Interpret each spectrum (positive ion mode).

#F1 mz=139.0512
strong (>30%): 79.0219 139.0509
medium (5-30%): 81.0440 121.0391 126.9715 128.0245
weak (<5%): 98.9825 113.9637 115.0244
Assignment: Best ion formula, uncertain: C4H12O3P+. Retention time: 0.3 min.

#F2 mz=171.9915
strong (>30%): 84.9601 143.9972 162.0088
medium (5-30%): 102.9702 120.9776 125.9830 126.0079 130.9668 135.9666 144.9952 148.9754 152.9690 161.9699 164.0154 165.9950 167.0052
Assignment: Reads as inorganic or metal-containing ion. Estimated probability 0.80. Retention time: 0.8 min.

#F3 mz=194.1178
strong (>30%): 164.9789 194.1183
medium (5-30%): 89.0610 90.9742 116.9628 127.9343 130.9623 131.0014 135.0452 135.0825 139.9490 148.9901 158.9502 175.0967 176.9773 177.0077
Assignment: Best ion formula, uncertain: C11H16NO2+. This scan alone may not settle the call. Retention time: 1.2 min.

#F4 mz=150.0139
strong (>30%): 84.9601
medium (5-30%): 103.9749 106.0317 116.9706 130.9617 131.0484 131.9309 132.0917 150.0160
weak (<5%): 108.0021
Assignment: Reads as inorganic or metal-containing ion. This scan alone may not settle the call. Estimated probability 0.52. Retention time: 1.4 min.

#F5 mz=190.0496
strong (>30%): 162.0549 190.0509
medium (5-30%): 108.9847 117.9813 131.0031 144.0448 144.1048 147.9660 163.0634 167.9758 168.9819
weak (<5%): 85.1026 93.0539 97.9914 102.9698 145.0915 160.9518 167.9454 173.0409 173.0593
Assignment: Tentative formulas, best first: C10H8NO3+ (20% of fragment height). Mass differences fit CO to 162.0549, CH2O2 to 144.0448. Retention time: 2.0 min.

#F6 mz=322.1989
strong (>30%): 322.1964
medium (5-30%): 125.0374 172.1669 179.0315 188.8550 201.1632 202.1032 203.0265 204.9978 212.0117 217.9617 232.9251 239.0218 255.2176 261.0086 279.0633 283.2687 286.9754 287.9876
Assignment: Best ion formula, uncertain: C16H29NNaO4+. This ion alone may not settle the call. Retention time: 2.8 min.

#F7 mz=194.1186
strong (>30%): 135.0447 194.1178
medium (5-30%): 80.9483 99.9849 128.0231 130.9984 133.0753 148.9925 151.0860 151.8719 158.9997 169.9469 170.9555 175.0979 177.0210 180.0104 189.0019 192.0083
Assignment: The ion is C11H16NO2+. This scan alone may not settle the call. Retention time: 2.9 min.

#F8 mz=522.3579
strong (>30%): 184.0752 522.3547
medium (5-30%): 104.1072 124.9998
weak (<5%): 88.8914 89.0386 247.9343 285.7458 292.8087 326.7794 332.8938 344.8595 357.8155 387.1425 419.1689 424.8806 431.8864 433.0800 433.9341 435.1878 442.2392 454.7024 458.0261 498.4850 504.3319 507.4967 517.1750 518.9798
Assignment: Best ion formula, uncertain: C26H53NO7P+. Class: Glycerophospholipids. Estimated probability 0.63. Retention time: 4.7 min.

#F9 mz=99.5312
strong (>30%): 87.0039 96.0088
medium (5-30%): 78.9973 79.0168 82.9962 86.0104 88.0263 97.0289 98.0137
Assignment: No annotation. Retention time: 4.9 min.

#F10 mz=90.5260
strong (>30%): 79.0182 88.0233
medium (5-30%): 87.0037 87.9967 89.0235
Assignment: No annotation. Retention time: 6.1 min.

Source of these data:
Mass spectrometer: maXis
Run type: pooled QC
Dataset: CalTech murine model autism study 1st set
